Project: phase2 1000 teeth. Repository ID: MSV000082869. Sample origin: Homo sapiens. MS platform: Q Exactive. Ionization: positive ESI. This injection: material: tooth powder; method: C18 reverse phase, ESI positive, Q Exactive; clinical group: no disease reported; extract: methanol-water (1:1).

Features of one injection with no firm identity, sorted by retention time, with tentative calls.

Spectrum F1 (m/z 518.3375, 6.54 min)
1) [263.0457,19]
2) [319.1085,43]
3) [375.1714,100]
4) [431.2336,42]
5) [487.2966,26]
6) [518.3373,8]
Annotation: Losses from the precursor: CH5N to 487.2966. Candidate ion formulas, none certain: C30H49NO4P+, score 0.71. If right, neutral C30H48NO4P, [M+H]+. Assuming C30H49NO4P+: fragment formulas: 487.2966 C29H44O4P+, 431.2336 C25H36O4P+, 375.1714 C21H28O4P+, 319.1085 C17H20O4P+, 263.0457 C13H12O4P+.

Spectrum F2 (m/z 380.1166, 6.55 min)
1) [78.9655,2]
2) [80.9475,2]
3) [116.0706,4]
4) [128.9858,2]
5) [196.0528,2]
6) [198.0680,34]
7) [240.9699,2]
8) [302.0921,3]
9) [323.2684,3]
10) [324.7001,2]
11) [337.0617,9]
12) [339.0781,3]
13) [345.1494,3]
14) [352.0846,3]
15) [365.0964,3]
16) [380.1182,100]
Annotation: Fragments with one fitting formula: 116.0706 C5H10NO2+. Candidate ion formulas, none certain: C20H24Cl2NO2+, score 0.38.

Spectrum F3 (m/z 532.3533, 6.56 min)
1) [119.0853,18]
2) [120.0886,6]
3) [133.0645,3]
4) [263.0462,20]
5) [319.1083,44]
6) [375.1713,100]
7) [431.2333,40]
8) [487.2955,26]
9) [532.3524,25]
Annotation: Tentative composition C31H48NO6+. The selected precursor is its M+2 isotope peak.

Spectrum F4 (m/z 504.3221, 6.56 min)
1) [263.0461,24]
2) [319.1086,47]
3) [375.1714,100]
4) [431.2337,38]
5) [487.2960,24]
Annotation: [M+NH4]+ of C29H43O4P; best candidate, uncertain: CC(C)(C)c1cc2c(c(C(C)(C)C)c1)OP(=O)(O)Oc1c(cc(C(C)(C)C)cc1C(C)(C)C)C2.
Ranked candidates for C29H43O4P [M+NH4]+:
CC(C)(C)c1cc2c(c(C(C)(C)C)c1)OP(=O)(O)Oc1c(cc(C(C)(C)C)cc1C(C)(C)C)C2 0.63
none of these 0.37
Peaks:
m/z 487.2960 C29H44O4P+ (NH3 lost)
m/z 431.2337 C25H36O4P+ (C4H11N lost)
m/z 375.1714 C21H28O4P+
m/z 319.1086 C17H20O4P+
m/z 263.0461 C13H12O4P+

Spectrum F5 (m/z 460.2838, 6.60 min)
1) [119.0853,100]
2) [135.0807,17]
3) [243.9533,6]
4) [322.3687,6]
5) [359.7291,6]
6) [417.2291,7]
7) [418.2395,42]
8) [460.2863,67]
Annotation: Tentative composition C30H38NO3+. Another ion of the same compound would help confirm this.
Peaks:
m/z 460.2863 precursor
m/z 135.0807 C9H11O+
m/z 119.0853 C9H11+

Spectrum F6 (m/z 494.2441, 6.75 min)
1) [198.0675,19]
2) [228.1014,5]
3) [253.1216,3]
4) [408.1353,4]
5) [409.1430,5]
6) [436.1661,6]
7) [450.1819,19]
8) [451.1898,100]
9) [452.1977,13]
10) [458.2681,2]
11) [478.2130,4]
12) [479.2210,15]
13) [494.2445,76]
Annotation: Losses from the precursor: C3H6 to 452.1977. Candidate ion formulas, none certain: C30H37ClNO3+, score 0.09.

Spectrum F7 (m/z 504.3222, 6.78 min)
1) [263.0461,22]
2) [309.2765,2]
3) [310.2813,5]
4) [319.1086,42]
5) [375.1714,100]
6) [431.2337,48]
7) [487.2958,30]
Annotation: [M+NH4]+ of C29H43O4P; best candidate, uncertain: CC(C)(C)c1cc2c(c(C(C)(C)C)c1)OP(=O)(O)Oc1c(cc(C(C)(C)C)cc1C(C)(C)C)C2.
Ranked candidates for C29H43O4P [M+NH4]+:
CC(C)(C)c1cc2c(c(C(C)(C)C)c1)OP(=O)(O)Oc1c(cc(C(C)(C)C)cc1C(C)(C)C)C2 0.63
none of these 0.37
Peaks:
m/z 487.2958 C29H44O4P+ (NH3 lost)
m/z 431.2337 C25H36O4P+ (C4H11N lost)
m/z 375.1714 C21H28O4P+
m/z 319.1086 C17H20O4P+
m/z 263.0461 C13H12O4P+

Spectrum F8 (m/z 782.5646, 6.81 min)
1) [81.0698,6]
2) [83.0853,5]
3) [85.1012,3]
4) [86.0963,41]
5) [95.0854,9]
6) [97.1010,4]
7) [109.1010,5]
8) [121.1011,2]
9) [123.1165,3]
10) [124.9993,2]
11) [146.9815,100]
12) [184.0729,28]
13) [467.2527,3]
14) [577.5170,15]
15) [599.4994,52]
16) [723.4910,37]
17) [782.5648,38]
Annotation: Probably PC 34:1, C42H82NO8P, as [M+Na]+.
Peaks:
m/z 782.5648 precursor
m/z 723.4910 C39H73NaO8P+ (C3H9N lost)
m/z 599.4994 C37H68NaO4+
m/z 146.9815 C2H5NaO4P+
m/z 109.1010 C8H13+
m/z 97.1010 C7H13+
m/z 95.0854 C7H11+
m/z 86.0963 C5H12N+
m/z 83.0853 C6H11+
m/z 81.0698 C6H9+

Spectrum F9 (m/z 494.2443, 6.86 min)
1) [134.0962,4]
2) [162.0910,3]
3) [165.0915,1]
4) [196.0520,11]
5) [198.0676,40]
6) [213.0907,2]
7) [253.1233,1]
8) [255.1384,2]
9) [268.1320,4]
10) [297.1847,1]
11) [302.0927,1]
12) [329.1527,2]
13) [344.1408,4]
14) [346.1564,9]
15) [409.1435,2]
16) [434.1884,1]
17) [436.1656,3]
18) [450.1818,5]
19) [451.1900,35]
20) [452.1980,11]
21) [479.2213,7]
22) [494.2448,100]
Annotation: Losses from the precursor: C3H6 to 452.1980. Fragments with one fitting formula: 134.0962 C9H12N+. Candidate ion formulas, none certain: C29H37NO4P+, score 0.12.

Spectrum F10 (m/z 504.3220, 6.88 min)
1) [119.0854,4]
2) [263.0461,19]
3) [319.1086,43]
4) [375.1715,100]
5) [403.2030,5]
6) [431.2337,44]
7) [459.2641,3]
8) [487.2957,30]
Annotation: [M+NH4]+ of C29H43O4P; best candidate, uncertain: CC(C)(C)c1cc2c(c(C(C)(C)C)c1)OP(=O)(O)Oc1c(cc(C(C)(C)C)cc1C(C)(C)C)C2.
Ranked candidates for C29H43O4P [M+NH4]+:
CC(C)(C)c1cc2c(c(C(C)(C)C)c1)OP(=O)(O)Oc1c(cc(C(C)(C)C)cc1C(C)(C)C)C2 0.63
none of these 0.37
Peaks:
m/z 487.2957 C29H44O4P+ (NH3 lost)
m/z 431.2337 C25H36O4P+ (C4H11N lost)
m/z 403.2030 C23H32O4P+
m/z 375.1715 C21H28O4P+
m/z 319.1086 C17H20O4P+
m/z 263.0461 C13H12O4P+

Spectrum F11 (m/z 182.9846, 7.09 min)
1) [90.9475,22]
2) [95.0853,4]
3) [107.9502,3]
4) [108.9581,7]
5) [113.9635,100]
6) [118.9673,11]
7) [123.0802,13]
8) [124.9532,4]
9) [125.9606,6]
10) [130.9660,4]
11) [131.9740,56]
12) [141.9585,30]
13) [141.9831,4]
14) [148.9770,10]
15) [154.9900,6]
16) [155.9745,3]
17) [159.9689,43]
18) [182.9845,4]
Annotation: Reads as inorganic or metal-containing ion.

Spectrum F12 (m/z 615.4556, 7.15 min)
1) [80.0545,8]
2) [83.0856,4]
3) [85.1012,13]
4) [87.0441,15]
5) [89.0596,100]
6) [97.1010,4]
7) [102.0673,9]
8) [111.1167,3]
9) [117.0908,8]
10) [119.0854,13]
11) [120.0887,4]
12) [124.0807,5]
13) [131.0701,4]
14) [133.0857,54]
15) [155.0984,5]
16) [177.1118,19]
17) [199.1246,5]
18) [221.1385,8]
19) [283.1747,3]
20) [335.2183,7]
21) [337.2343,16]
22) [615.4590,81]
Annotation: Tentative composition C36H64NaO6+. This scan alone may not settle the call.
Peaks:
m/z 615.4590 precursor
m/z 337.2343 C18H34NaO4+
m/z 335.2183 C18H32NaO4+
m/z 119.0854 C9H11+
m/z 117.0908 C6H13O2+
m/z 97.1010 C7H13+
m/z 87.0441 C4H7O2+
m/z 85.1012 C6H13+
m/z 83.0856 C6H11+

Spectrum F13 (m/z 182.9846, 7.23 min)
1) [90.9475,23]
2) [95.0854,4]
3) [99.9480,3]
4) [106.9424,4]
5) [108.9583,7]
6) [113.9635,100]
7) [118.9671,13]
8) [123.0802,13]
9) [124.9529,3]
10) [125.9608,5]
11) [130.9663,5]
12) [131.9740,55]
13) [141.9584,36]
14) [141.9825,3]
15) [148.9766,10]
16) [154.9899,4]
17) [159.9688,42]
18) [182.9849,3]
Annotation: Reads as inorganic or metal-containing ion.

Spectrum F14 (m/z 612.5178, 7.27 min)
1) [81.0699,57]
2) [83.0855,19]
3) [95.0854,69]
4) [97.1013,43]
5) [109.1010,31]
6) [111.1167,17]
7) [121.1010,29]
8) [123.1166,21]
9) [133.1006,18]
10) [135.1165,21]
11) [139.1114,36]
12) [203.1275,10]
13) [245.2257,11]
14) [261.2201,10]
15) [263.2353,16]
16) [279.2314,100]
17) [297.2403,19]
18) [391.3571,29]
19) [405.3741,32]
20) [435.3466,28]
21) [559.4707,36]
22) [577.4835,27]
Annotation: Ion C36H70NO6+, likely [M+NH4]+ of C36H66O6; structure open.
Peaks:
m/z 577.4835 C36H65O5+ (H2O + NH3 lost)
m/z 559.4707 C36H63O4+ (2 H2O + NH3 lost)
m/z 405.3741 C27H49O2+
m/z 391.3571 C26H47O2+
m/z 279.2314 C18H31O2+
m/z 263.2353 C18H31O+
m/z 261.2201 C18H29O+
m/z 245.2257 C18H29+
m/z 203.1275 C10H19O4+
m/z 139.1114 C9H15O+
m/z 135.1165 C10H15+
m/z 133.1006 C10H13+
m/z 123.1166 C9H15+
m/z 121.1010 C9H13+
m/z 111.1167 C8H15+
m/z 109.1010 C8H13+
m/z 97.1013 C7H13+
m/z 95.0854 C7H11+
m/z 83.0855 C6H11+
m/z 81.0699 C6H9+

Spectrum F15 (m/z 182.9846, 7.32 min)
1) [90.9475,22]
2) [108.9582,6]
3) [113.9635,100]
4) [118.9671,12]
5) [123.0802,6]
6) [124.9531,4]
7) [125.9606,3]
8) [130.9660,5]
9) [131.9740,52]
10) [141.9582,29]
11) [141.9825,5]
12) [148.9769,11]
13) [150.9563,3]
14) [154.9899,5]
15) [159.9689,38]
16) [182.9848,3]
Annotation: Reads as inorganic or metal-containing ion.

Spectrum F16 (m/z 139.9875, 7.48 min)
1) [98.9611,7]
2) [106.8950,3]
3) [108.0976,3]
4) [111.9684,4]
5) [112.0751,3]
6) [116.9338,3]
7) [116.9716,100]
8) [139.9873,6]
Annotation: Reads as inorganic or metal-containing ion. This scan alone may not settle the call.

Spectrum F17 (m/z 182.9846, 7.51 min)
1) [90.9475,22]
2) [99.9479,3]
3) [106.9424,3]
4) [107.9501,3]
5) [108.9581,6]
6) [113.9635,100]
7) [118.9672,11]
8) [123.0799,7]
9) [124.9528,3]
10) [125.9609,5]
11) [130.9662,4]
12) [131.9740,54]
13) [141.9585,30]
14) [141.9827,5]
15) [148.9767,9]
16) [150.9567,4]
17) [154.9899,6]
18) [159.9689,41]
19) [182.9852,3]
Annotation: Reads as inorganic or metal-containing ion.

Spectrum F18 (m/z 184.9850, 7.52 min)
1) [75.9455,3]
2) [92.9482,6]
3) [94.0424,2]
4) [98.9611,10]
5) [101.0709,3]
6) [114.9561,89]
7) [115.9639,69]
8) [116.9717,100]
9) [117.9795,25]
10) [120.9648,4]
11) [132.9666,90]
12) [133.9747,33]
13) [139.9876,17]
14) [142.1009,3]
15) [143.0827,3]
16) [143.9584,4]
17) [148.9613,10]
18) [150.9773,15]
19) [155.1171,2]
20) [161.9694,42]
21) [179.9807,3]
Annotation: Reads as inorganic or metal-containing ion.

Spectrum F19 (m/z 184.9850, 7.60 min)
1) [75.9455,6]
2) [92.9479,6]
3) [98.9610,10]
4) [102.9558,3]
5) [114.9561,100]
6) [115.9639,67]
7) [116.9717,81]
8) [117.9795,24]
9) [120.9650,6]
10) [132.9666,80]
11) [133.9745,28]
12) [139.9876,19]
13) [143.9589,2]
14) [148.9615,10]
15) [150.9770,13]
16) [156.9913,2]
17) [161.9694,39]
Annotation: Reads as inorganic or metal-containing ion.

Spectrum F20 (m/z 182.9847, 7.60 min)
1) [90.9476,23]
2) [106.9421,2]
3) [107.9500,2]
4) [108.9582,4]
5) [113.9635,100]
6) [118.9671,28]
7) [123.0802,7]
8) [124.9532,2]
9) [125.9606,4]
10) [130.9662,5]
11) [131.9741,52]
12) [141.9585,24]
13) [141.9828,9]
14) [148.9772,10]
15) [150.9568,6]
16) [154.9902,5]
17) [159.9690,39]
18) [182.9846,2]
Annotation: Likely iron adduct ion: FeC5H7N2O2+. This scan alone may not settle the call.

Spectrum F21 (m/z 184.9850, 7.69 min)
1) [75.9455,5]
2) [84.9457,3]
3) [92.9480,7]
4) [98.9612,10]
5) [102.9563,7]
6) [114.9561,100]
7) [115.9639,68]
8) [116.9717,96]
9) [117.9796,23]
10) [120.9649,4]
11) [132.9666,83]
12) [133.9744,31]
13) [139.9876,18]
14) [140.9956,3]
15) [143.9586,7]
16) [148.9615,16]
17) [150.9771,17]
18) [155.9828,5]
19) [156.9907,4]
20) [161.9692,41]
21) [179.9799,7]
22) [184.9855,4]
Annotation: Reads as inorganic or metal-containing ion.

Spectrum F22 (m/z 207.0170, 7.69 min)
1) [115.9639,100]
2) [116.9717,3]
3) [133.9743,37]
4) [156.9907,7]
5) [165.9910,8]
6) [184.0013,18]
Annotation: Reads as inorganic or metal-containing ion. This scan alone may not settle the call.
